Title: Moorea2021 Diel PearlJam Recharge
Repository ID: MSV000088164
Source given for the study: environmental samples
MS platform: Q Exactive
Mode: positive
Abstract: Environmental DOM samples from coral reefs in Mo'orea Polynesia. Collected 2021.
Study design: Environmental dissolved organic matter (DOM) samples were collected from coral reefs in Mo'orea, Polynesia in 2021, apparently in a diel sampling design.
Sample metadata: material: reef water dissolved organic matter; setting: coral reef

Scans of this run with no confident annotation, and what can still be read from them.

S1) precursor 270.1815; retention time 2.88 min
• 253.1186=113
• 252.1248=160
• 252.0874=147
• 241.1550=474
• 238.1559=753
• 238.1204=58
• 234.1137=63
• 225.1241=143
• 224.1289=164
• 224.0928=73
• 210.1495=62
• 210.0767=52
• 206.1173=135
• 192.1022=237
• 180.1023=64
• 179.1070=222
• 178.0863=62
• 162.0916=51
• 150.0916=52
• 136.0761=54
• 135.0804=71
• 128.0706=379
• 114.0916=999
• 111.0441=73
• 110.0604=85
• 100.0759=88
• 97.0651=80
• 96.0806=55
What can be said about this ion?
Losses from the precursor: CH4O to 238.1559, C2H7N to 225.1241. Candidate ion formulas, none certain: C13H24N3O3+ (81% of fragment height). Top candidate: [M+H]+ of C13H23N3O3. If C13H24N3O3+: assigned ions: 241.1550 C12H21N2O3+, 238.1559 C12H20N3O2+, 225.1241 C11H17N2O3+, 224.1289 C12H18NO3+, 210.1495 C12H20NO2+, 206.1173 C12H16NO2+, 192.1022 C11H14NO2+, 180.1023 C10H14NO2+, 179.1070 C11H15O2+, 178.0863 C10H12NO2+, 162.0916 C10H12NO+, 150.0916 C9H12NO+, 136.0761 C8H10NO+, 135.0804 C9H11O+, 128.0706 C6H10NO2+, 114.0916 C6H12NO+, 111.0441 C6H7O2+, 110.0604 C6H8NO+, 100.0759 C5H10NO+, 97.0651 C6H9O+, 96.0806 C6H10N+. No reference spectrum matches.

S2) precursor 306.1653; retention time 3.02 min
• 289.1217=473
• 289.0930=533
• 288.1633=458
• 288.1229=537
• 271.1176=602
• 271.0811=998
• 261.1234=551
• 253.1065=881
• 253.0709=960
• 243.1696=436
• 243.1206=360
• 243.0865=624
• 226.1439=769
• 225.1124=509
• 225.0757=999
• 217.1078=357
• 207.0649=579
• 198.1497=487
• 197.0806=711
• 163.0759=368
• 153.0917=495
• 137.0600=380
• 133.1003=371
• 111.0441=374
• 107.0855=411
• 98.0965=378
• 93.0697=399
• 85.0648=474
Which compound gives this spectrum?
Low-mass fragments fit 111.0441 C6H7O2+, 107.0855 C8H11+, 98.0965 C6H12N+, 93.0697 C7H9+, 85.0648 C5H9O+. No formula scored well. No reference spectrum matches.

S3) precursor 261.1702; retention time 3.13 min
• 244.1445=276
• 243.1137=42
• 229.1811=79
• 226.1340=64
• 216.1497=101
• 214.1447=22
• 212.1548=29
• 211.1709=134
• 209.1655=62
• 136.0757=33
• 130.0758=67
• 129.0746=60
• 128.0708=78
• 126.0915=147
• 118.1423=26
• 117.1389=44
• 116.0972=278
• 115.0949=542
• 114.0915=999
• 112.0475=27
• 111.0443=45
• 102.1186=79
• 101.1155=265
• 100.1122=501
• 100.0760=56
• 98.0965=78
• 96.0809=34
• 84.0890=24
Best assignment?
Losses from the precursor: NH3 to 244.1445, CH3NO to 216.1497. Low-mass fragments fit 126.0915 C7H12NO+, 114.0915 C6H12NO+, 100.1122 C6H14N+, 100.0760 C5H10NO+, 98.0965 C6H12N+. No formula scored well. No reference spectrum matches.

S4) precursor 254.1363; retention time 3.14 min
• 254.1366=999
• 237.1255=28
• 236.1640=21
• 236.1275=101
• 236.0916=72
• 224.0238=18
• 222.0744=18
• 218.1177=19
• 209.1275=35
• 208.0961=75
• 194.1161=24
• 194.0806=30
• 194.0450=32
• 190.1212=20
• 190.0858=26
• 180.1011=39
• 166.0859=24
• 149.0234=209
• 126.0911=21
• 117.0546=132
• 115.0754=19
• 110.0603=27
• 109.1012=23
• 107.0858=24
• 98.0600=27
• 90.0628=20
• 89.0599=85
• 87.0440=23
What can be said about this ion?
Composition C11H21NNaO4+; not identified further. This ion alone may not settle the call.

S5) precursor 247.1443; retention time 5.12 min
• 247.1454=803 (C14H19N2O2+ precursor)
• 230.1180=353 (C14H16NO2+)
• 230.0763=412
• 212.1372=97
• 212.1077=85 (C14H14NO+)
• 205.1232=38
• 202.1228=999 (C13H16NO+)
• 202.0811=335
• 194.1279=45
• 189.0925=37
• 188.1074=62 (C12H14NO+)
• 187.1120=65 (C13H15O+)
• 176.1068=44 (C11H14NO+)
• 174.1287=98 (C12H16N+)
• 174.0917=139 (C11H12NO+)
• 159.1177=66 (C12H15+)
• 147.0553=48 (C8H7N2O+)
• 145.1021=38
• 128.0708=377 (C6H10NO2+)
• 124.0872=81
• 120.0394=113
• 117.0551=43
• 111.0441=148 (C6H7O2+)
• 109.0648=37
• 100.0759=286 (C5H10NO+)
• 89.0600=68
• 85.0651=58 (C5H9O+)
• 83.0495=42 (C5H7O+)
Which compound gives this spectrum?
Composition C14H19N2O2+; not identified further. A better scan would help confirm this. Confidence 0.97.

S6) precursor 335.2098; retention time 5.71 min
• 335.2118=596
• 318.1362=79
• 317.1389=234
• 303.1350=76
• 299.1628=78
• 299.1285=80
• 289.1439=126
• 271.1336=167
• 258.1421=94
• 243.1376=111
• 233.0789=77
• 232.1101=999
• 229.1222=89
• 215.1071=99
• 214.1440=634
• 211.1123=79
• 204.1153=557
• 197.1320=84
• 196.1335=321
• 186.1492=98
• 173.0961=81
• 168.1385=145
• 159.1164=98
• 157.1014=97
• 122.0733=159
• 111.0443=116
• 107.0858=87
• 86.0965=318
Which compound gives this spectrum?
Probably not a sample metabolite as such: calcium adduct ion, CaC13H33N3O4+. Confidence 0.56.

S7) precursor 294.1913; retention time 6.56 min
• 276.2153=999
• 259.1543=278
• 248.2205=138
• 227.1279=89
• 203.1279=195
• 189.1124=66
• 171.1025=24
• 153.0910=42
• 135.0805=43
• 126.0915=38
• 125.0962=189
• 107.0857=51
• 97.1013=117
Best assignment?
Likely formula C13H24O6 ([M+NH4]+, ion C13H28NO6+).

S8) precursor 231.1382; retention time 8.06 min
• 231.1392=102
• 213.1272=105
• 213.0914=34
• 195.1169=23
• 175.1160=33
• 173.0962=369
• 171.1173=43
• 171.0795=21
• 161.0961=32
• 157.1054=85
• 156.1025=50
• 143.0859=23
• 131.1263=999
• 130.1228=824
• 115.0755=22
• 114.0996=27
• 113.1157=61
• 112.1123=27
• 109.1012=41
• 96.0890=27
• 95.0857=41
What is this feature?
Composition C15H19O2+; not identified further. Much of the strong signal is not assigned to this ion.

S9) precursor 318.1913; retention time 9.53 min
• 270.2794=115
• 122.0811=22
• 113.0598=999 (C6H9O2+)
• 88.0758=28
Annotation?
Ion formula probably C15H28NO6+. Confidence 0.65.

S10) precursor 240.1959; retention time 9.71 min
• 240.1965=762 (C14H26NO2+ precursor)
• 225.0735=111
• 223.1694=101 (C14H23O2+)
• 198.2206=78
• 194.1909=159 (C13H24N+)
• 180.1475=87
• 179.9142=80
• 167.1546=480
• 164.0792=181
• 163.0758=118
• 140.0789=86
• 139.0756=131 (C8H11O2+)
• 133.0850=89
• 126.1277=290 (C8H16N+)
• 109.1015=100 (C8H13+)
• 107.0856=91 (C8H11+)
• 106.0371=121
• 105.0334=94 (C7H5O+)
• 100.1121=999 (C6H14N+)
• 96.0887=74
• 96.0808=247 (C6H10N+)
• 95.9881=65
• 95.0857=180 (C7H11+)
• 81.0701=123 (C6H9+)
• 80.0208=64
Annotation?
Ion formula probably C14H26NO2+. Confidence 0.88.

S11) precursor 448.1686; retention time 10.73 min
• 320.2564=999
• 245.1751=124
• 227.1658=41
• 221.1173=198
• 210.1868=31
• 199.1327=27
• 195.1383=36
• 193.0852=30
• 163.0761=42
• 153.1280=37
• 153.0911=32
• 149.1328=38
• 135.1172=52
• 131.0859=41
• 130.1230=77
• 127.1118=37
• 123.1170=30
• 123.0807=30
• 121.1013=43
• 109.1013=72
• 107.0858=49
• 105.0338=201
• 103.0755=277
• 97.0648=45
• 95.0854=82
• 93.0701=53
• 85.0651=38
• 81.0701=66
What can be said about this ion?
Low-mass fragments fit 135.1172 C10H15+, 130.1230 C7H16NO+, 109.1013 C8H13+, 103.0755 C5H11O2+, 95.0854 C7H11+, 93.0701 C7H9+, 81.0701 C6H9+. No formula scored well. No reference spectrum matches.

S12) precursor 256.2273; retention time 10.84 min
• 239.1502=602
• 200.1166=999
• 187.2353=468
• 122.8812=441
• 113.0966=446 (C7H13O+)
• 109.1014=659 (C8H13+)
• 95.0859=797 (C7H11+)
• 91.8934=411
• 89.0599=791
• 84.0330=400
• 81.0702=743 (C6H9+)
Which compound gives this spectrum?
Composition C15H30NO2+; not identified further. Confidence 0.97.

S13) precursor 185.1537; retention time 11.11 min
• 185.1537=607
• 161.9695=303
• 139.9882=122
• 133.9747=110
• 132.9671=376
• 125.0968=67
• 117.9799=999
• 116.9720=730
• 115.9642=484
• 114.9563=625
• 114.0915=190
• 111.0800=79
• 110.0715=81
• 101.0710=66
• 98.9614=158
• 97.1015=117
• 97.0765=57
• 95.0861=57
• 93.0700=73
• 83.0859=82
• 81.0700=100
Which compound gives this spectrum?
Reads as inorganic or metal-containing ion. Confidence 0.80.
